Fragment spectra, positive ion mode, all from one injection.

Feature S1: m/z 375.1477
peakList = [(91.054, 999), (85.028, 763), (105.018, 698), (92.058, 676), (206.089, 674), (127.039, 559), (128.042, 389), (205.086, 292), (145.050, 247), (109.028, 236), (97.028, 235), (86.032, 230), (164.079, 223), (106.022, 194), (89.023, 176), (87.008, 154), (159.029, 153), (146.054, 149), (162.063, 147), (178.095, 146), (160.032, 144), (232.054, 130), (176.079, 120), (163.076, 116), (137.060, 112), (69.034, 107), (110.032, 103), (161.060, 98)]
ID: Tentative composition C16H24NO9+. What was isolated is the M+1 isotope of that ion. RT 297 s.

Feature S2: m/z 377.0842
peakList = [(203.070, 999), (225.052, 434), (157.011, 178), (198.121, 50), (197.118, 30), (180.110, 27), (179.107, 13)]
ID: Fragments: 225.052 C12H10NaO3+, 203.070 C12H11O3+. Tentative composition C16H18NaO9+. RT 285 s.

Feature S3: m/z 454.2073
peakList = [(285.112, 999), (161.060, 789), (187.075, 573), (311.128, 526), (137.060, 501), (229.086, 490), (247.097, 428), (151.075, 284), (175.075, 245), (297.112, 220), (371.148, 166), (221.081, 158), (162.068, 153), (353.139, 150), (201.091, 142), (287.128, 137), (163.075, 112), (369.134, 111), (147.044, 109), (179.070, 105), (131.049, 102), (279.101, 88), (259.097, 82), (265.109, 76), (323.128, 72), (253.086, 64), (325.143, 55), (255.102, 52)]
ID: Assigned ions: 311.128 C19H19O4+, 247.097 C14H15O4+, 229.086 C14H13O3+, 187.075 C12H11O2+, 161.060 C10H9O2+, 137.060 C8H9O2+. Ion C22H32NO9+, likely [M+NH4]+ of C22H28O9; structure open. RT 303 s.

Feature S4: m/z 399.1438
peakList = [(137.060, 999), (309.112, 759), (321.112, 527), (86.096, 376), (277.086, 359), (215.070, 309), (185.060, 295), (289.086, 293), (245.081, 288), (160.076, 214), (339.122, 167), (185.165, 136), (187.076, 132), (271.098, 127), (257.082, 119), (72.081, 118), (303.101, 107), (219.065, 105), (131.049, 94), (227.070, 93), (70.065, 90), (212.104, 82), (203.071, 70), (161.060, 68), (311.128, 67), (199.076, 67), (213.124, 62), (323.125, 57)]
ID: Precursor loses C2H4O2 to 339.122. By mass alone: 137.060 C8H9O2+, 86.096 C5H12N+, 72.081 C4H10N+, 70.065 C4H8N+. No confident formula. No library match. RT 285 s.

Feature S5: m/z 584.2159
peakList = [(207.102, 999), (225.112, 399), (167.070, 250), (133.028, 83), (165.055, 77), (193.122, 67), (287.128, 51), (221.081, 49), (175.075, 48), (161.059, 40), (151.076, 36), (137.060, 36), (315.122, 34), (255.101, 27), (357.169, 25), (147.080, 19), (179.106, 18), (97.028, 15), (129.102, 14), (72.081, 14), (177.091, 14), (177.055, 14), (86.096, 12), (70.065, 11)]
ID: By mass alone: 167.070 C9H11O3+. Candidate ion formulas, none certain: C21H39NNaO16+ (score 0.39, explains 95%). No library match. RT 289 s.

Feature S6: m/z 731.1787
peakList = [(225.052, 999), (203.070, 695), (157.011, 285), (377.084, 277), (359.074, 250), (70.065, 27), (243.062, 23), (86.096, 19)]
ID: Main product ions: 377.084 C16H18NaO9+, 359.074 C16H16NaO8+, 225.052 C12H10NaO3+, 203.070 C12H11O3+, 157.011 C4H6NaO5+. Tentative composition C32H36NaO18+. RT 296 s.

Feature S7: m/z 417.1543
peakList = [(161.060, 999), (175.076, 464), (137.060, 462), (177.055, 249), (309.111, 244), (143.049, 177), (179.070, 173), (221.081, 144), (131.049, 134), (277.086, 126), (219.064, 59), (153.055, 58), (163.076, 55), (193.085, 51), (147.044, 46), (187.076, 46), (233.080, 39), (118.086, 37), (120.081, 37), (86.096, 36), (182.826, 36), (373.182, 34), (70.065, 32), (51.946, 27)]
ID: Assigned ions: 175.076 C11H11O2+, 161.060 C10H9O2+. Ion C22H25O8+, likely [M+H]+ of C22H24O8; structure open. RT 286 s.

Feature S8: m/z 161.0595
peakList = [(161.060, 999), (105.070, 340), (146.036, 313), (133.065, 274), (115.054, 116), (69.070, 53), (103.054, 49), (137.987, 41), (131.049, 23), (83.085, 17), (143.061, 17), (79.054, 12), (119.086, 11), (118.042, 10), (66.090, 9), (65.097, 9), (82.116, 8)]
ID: Precursor loses CO to 133.065, CH2O2 to 115.054. Fragment formulas: 133.065 C9H9O+, 105.070 C8H9+. Tentatively 2-Methoxycinnamic acid, COc1ccccc1C=CC(=O)O or a related isomer (C10H10O3, [M+H-H2O]+). Class: Cinnamic acids and derivatives. RT 296 s.
Possible structures for C10H10O3 [M+H-H2O]+ (probability): 2-Methoxycinnamic acid, COc1ccccc1C=CC(=O)O, p=0.32; Coniferyl aldehyde, COc1cc(C=CC=O)ccc1O, p=0.08; 2-ethenyl-6-methoxybenzoic acid, C=Cc1cccc(OC)c1C(=O)O, p=0.03; 3-(methoxymethylidene)-1-benzofuran-2-ol, COC=C1c2ccccc2OC1O, p=0.03; none of these, p=0.54

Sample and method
Organism or sample type: Arabidopsis thaliana
Mass spectrometer: Q Exactive
Study design: Kava (Piper methysticum) styrylpyrone synthases SPS1 and SPS2 and chalcone synthase CHS were expressed in the Arabidopsis thaliana tt4-2 mutant background. Metabolite profiles of independent transgenic lines are compared with the tt4-2 mutant and wild-type Columbia.
Genotype: tt4-2 mutant expressing kava SPS1
Study: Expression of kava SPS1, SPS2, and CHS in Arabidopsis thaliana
